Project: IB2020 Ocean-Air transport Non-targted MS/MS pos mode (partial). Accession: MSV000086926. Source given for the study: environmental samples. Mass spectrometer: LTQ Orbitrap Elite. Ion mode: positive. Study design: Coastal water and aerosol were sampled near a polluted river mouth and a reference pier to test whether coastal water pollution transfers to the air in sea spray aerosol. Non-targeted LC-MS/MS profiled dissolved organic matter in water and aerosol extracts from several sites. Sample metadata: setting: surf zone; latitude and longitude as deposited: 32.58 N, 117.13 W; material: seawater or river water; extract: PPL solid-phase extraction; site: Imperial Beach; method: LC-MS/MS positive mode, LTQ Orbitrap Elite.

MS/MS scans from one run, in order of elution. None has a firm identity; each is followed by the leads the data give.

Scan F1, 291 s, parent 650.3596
++++ > 50 % at m/z 103.0385 [C4H7O3+] 117.0541 [C5H9O3+ (piece *CCOCC(=O)OC)].
++ 5–20 % at m/z 87.0436 [C4H7O2+] 89.0592 [C4H9O2+] 133.0854 [C6H13O3+] 147.0648 [C6H11O4+] 161.0803 [C7H13O4+ (piece *CCOCCOCC(=O)OC)].
+ ≤ 5 % at m/z 59.0488 [C3H7O+] 103.0749 131.0697 163.0959.
Annotation: [M+NH4]+ of C27H52O16, probably COC(=O)COCCOCCOCCOCCOCCOCCOCCOCCOCCOCCOCCOCC(=O)O. Class: Carboxylic acids and derivatives. (p = 0.71).
Candidates for C27H52O16 [M+NH4]+, with the chance of each: COC(=O)COCCOCCOCCOCCOCCOCCOCCOCCOCCOCCOCCOCC(=O)O, p=0.71; none of these, p=0.29

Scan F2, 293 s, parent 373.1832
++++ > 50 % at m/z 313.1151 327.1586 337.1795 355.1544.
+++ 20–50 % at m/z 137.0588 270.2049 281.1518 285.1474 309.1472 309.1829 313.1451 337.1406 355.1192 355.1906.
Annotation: Probably not a sample metabolite as such: calcium adduct ion, CaC16H33N2O3S+. (p = 0.67)

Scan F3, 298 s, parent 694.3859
++++ > 50 % at m/z 103.0384 [C4H7O3+] 117.0541 [C5H9O3+].
++ 5–20 % at m/z 89.0592 [C4H9O2+] 133.0854 [C6H13O3+] 147.0646 [C6H11O4+] 161.0801 [C7H13O4+].
+ ≤ 5 % at m/z 59.0487 [C3H7O+] 87.0435 [C4H7O2+] 103.0747 131.0700 [C6H11O3+].
Annotation: Tentatively COC(=O)COCCOCCOCCOCCOCCOCCOCCOCCOCCOCCOCCOCCOCC(=O)O (C29H56O17, [M+NH4]+). Class: Carboxylic acids and derivatives. (p = 0.62).
Candidates for C29H56O17 [M+NH4]+, with the chance of each: COC(=O)COCCOCCOCCOCCOCCOCCOCCOCCOCCOCCOCCOCCOCC(=O)O, p=0.62; none of these, p=0.38

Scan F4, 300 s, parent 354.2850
++++ > 50 % at m/z 59.0488 [C3H7O+] 117.0906 [C6H13O2+].
+++ 20–50 % at m/z 175.1322 [C9H19O3+] 336.1783.
++ 5–20 % at m/z 89.0588 [C4H9O2+] 286.1998 291.1583 309.2264 [C15H33O6+ (C2H7N lost)] 318.1688 318.2041 319.1528 336.2157 337.1238 337.1629.
Annotation: Ion formula probably C17H40NO6+. (p = 0.59)

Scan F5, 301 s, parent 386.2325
++++ > 50 % at m/z 386.2322 [C23H32NO4+ (precursor)].
++ 5–20 % at m/z 190.1586 [C13H20N+].
+ ≤ 5 % at m/z 112.1117 211.1425 212.1436 238.1635 323.1454 327.1645 340.1598 342.2427 [C22H32NO2+ (CO2 lost)] 351.1418 368.1506 368.1886 368.2219 [C23H30NO3+ (H2O lost)].
Annotation: Ion C23H32NO4+, likely [M+H]+ of C23H31NO4; structure open. (p = 0.74)

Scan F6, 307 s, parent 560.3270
++++ > 50 % at m/z 117.0541 [C5H9O3+].
++ 5–20 % at m/z 87.0438 [C4H7O2+] 89.0595 [C4H9O2+] 101.0596 [C5H9O2+] 103.0384 [C4H7O3+] 104.1068 133.0860 [C6H13O3+] 141.0909 [C8H13O2+] 161.0809 [C7H13O4+] 184.0734 199.0952 [C10H15O4+] 253.1204 [C17H17O2+] 270.0153 360.2922.
Annotation: Ion C24H50NO13+, likely [M+NH4]+ of C24H46O13; structure open. A better scan would help confirm this. (p = 0.92).
Candidates for C24H46O13 [M+NH4]+, with the chance of each: CCOC(=O)CCOCCOCCOCCOCCOCCOCCOCCOCCOCC(=O)OC, p=0.09; COC(=O)CCCOCCOCCOCCOCCOCCOCCOCCOCCOCC(=O)OC (in silico), p=0.04; COC(=O)COCCOCCOCCOCCOCCOCCOCCOCCOCCOCC(C)=O (in silico), p=0.03; none of these, p=0.84

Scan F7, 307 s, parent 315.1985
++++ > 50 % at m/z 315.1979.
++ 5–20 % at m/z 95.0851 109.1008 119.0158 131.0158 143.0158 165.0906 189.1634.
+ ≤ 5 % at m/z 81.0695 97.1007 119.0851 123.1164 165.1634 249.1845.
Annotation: Formula candidates: C17H31O3S+ (score 0.71, explains 100%). Assuming C17H31O3S+: fragment formulas: 249.1845 C16H25O2+, 189.1634 C14H21+, 165.1634 C12H21+, 165.0906 C10H13O2+, 143.0158 C6H7O2S+, 131.0158 C5H7O2S+, 123.1164 C9H15+, 119.0851 C9H11+, 119.0158 C4H7O2S+, 109.1008 C8H13+, 97.1007 C7H13+, 95.0851 C7H11+, 81.0695 C6H9+. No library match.

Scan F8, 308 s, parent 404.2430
++++ > 50 % at m/z 404.2410 [C23H34NO5+ (precursor)].
+++ 20–50 % at m/z 344.2211 [C21H30NO3+ (C2H4O2 lost)].
++ 5–20 % at m/z 345.2244.
Annotation: Ion formula probably C23H34NO5+. (p = 0.68)

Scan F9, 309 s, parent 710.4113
++++ > 50 % at m/z 94.0644 [C6H8N+] 139.0747 [C8H11O2+] 157.0854 [C8H13O3+] 165.1267 [C11H17O+] 175.1111 [C12H15O+] 349.1996 [C20H29O5+].
+++ 20–50 % at m/z 70.0283 [C3H4NO+] 93.0695 [C7H9+] 147.1163 [C11H15+] 193.1215 [C12H17O2+] 323.1995 [C22H27O2+] 341.2094 [C22H29O3+] 656.3762 [C37H54NO9+ (3 H2O lost)] 674.3888 [C37H56NO10+ (2 H2O lost)].
Annotation: Ion formula probably C37H60NO12+. (p = 0.82)

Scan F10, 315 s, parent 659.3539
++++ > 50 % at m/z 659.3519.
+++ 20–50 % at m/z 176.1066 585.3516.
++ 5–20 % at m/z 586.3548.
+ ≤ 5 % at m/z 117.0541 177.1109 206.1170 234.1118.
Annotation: Neutral losses: C2H2O3 to 585.3516. By mass alone: 117.0541 C5H9O3+. Formula candidates: C36H55N2O5S2+ (score 0.25, explains 100%). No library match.

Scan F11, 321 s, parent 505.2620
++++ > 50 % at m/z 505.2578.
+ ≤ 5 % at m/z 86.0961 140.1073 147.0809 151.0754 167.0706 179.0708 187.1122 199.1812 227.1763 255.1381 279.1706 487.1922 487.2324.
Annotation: By mass alone: 86.0961 C5H12N+. No confident formula. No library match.

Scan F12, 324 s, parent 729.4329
++++ > 50 % at m/z 110.0959 [C7H12N+] 135.0800 [C9H11O+] 258.1847 [C17H24NO+].
+++ 20–50 % at m/z 124.1116 [C8H14N+] 276.1949 [C17H26NO2+] 675.3968 [C40H55N2O7+ (3 H2O lost)] 693.4108 [C40H57N2O8+ (2 H2O lost)] 711.4182 [C40H59N2O9+ (H2O lost)] 729.4362 [C40H61N2O10+ (precursor)].
++ 5–20 % at m/z 107.0854 [C8H11+] 109.1010 [C8H13+] 150.1269 [C10H16N+] 172.0963 [C8H14NO3+] 497.3365 [C30H45N2O4+].
Annotation: Ion C40H61N2O10+, likely [M+H]+ of C40H60N2O10; structure open. (p = 0.82)

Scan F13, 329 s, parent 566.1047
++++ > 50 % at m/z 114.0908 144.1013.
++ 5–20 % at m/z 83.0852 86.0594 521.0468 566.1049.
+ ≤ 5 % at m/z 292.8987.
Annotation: By mass alone: 144.1013 C7H14NO2+, 114.0908 C6H12NO+, 86.0594 C4H8NO+, 83.0852 C6H11+. No confident formula. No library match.

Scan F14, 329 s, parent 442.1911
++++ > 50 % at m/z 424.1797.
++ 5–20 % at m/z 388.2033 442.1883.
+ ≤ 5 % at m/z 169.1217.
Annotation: Neutral losses: H2O to 424.1797. Formula candidates: C23H34Cl2NO3+ (score 0.17, explains 100%). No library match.

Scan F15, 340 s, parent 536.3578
++++ > 50 % at m/z 536.3563 [C30H50NO7+ (precursor)].
++ 5–20 % at m/z 518.3457 [C30H48NO6+ (H2O lost)] 519.3488.
+ ≤ 5 % at m/z 474.3187 [C28H44NO5+ (C2H6O2 lost)] 482.3242 [C30H44NO4+ (3 H2O lost)] 500.3354 [C30H46NO5+ (2 H2O lost)] 501.3401 518.1628 519.1625.
Annotation: Ion formula probably C30H50NO7+. (p = 0.83)

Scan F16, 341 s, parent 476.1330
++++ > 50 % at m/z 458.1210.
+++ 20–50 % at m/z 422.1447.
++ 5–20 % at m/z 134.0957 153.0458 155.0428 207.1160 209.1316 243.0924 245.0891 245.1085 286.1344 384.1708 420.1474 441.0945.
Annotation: Neutral losses: H2O to 458.1210, H2O + NH3 to 441.0945. By mass alone: 134.0957 C9H12N+. No confident formula. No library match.

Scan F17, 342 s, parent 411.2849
++++ > 50 % at m/z 411.2838 [C22H39N2O5+ (precursor)].
++ 5–20 % at m/z 188.9085 393.2741 [C22H37N2O4+ (H2O lost)].
+ ≤ 5 % at m/z 113.0587 [C6H9O2+] 181.0251 241.1205 260.1363 292.1618 332.9511 365.1718 365.2077 375.2624 [C22H35N2O3+ (2 H2O lost)] 379.1732 393.1671.
Annotation: Ion formula probably C22H39N2O5+. (p = 0.73).
Candidates for C22H38N2O5 [M+H]+, with the chance of each: CC1CCC=C2CC3OC(=O)C(CNCCCN(CCO)CCO)C3C(O)C21C, p=0.14; COCCCOc1cc(CC(CC(N)C(O)CNC(C)=O)C(C)C)ccc1OC, p=0.04; none of these, p=0.82

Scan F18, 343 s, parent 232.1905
++++ > 50 % at m/z 88.0751 [C4H10NO+] 106.0857 [C4H12NO2+] 171.1373 [C10H19O2+ (C2H7NO lost)].
+++ 20–50 % at m/z 232.1900 [C12H26NO3+ (precursor)].
++ 5–20 % at m/z 112.0301 136.0305 160.0301 184.0297 188.0243 192.0195 196.0305 212.0248 217.1008 220.0299.
Annotation: Ion C12H26NO3+, likely [M+H]+ of C12H25NO3; structure open. A better scan would help confirm this. (p = 0.88).
Candidates for C12H25NO3 [M+H]+, with the chance of each: N,N-bis(2-hydroxyethyl)octanamide, CCCCCCCC(=O)N(CCO)CCO, p=0.35; none of these, p=0.65

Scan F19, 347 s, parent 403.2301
++++ > 50 % at m/z 403.2283 [C18H36NaO8+ (precursor)].
+++ 20–50 % at m/z 331.2076 [C15H32NaO6+ (C3H4O2 lost)].
+ ≤ 5 % at m/z 332.2114.
Annotation: Ion formula probably C18H36NaO8+. (p = 0.52)

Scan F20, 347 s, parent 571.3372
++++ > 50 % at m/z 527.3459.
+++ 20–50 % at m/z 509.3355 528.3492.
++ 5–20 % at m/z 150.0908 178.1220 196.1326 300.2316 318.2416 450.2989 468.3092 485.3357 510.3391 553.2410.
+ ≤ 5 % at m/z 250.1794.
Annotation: Neutral losses: CO2 to 527.3459. By mass alone: 150.0908 C9H12NO+. Formula candidates: C32H47N2O7+ (score 0.40, explains 77%). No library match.

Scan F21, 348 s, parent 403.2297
++++ > 50 % at m/z 403.2289 [C18H36NaO8+ (precursor)].
+++ 20–50 % at m/z 331.2081 [C15H32NaO6+ (C3H4O2 lost)].
+ ≤ 5 % at m/z 332.2117.
Annotation: Ion C18H36NaO8+, likely [M+Na]+ of C18H36O8; structure open. (p = 0.85).
Candidates for C18H36O8 [M+Na]+, with the chance of each: CC(O)COC(C)COC(C)COC(C)COC(C)COCCC(=O)O, p=0.30; CCC(C)COCCOCCOCCOCCOCCOCCC(=O)O, p=0.12; CC(O)COC(C)COC(C)COC(C)COC(C)COC(C)C(=O)O (in silico), p=0.03; none of these, p=0.55

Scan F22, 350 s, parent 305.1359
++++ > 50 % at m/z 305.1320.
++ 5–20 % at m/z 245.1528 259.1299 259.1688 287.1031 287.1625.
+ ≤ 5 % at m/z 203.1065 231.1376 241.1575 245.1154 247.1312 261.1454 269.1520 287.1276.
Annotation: Neutral losses: CO2 to 261.1454, CH2O2 to 259.1299. No confident formula. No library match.

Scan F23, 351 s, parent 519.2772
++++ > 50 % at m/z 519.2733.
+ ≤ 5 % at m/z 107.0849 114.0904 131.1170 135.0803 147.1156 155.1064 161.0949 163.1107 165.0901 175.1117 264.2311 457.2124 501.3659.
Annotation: Ion formula probably C23H44NaO11+. Another ion of the same compound would help confirm this.

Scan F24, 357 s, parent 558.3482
++++ > 50 % at m/z 215.1270 [C11H19O4+].
+++ 20–50 % at m/z 303.1802 [C15H27O6+].
++ 5–20 % at m/z 89.0595 [C4H9O2+] 104.1070 121.0646 [C8H9O+] 133.0851 [C6H13O3+] 184.0737 259.1534 [C13H23O5+] 347.2057 415.2129 558.3475 [C25H52NO12+ (precursor)].
+ ≤ 5 % at m/z 120.0893 391.2209 520.2783.
Annotation: Ion C25H52NO12+, likely [M+NH4]+ of C25H48O12; structure open. A better scan would help confirm this. (p = 0.91).
Candidates for C25H48O12 [M+NH4]+, with the chance of each: O=C(O)CCCCCCCC(=O)OCCOCCOCCOCCOCCOCCOCCOCCO (in silico), p=0.11; O=C(CCCCCCCC(=O)OCCOCCOCCOCCO)OCCOCCOCCOCCO (in silico), p=0.08; none of these, p=0.81

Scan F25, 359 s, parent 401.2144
++++ > 50 % at m/z 401.2137 [C18H34NaO8+ (precursor)].
+++ 20–50 % at m/z 329.1925 [C15H30NaO6+ (C3H4O2 lost)].
+ ≤ 5 % at m/z 337.1775 355.1899 383.1885 383.2223.
Annotation: Ion C18H34NaO8+, likely [M+Na]+ of C18H34O8; structure open. (p = 0.71).
Candidates for C18H34O8 [M+Na]+, with the chance of each: CCCCCCC(=O)OCCOCCOCCOCCOCCC(=O)O, p=0.19; C=CC(=O)OCCOCCOCCOCCOCCOCCOC(C)C, p=0.05; C=CC(=O)OCCOCCOCCOCCOCCOCCOCCC, p=0.03; none of these, p=0.73

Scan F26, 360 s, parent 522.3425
++++ > 50 % at m/z 522.3387 [C29H48NO7+ (precursor)].
++ 5–20 % at m/z 110.0941 434.3253 [C26H44NO4+ (C3H4O3 lost)] 504.3311 [C29H46NO6+ (H2O lost)].
+ ≤ 5 % at m/z 110.1016 416.3140 [C26H42NO3+] 486.3228.
Annotation: Ion formula probably C29H48NO7+. (p = 0.70)

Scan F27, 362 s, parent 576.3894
++++ > 50 % at m/z 166.1220 [C10H16NO+] 558.3768 [C33H52NO6+ (H2O lost)].
+++ 20–50 % at m/z 576.3900 [C33H54NO7+ (precursor)].
++ 5–20 % at m/z 114.0547 [C5H8NO2+] 490.3136 [C28H44NO6+ (C5H10O lost)] 540.3695.
+ ≤ 5 % at m/z 132.0647.
Annotation: Ion formula probably C33H54NO7+. (p = 0.76)

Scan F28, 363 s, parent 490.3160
++++ > 50 % at m/z 110.0959 [C7H12N+] 472.3041 [C28H42NO5+ (H2O lost)] 490.3145 [C28H44NO6+ (precursor)].
+++ 20–50 % at m/z 473.3073.
++ 5–20 % at m/z 111.0992 416.3145 [C26H42NO3+ (C2H2O3 lost)] 417.3176.
+ ≤ 5 % at m/z 231.0833 454.2939.
Annotation: Ion formula probably C28H44NO6+. (p = 0.62).
Candidates for C28H43NO6 [M+H]+, with the chance of each: Borrelidin, CC1CC(C)CC(C)C(O)C(C#N)=CC=CCC(C2CCCC2C(=O)O)OC(=O)CC(O)C(C)C1, p=0.18; none of these, p=0.82

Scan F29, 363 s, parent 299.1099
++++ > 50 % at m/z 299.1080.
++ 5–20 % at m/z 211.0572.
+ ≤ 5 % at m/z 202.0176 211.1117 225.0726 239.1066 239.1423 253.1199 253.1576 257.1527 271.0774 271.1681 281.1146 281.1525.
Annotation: Composition C12H20NaO7+; not identified further. A better scan would help confirm this.
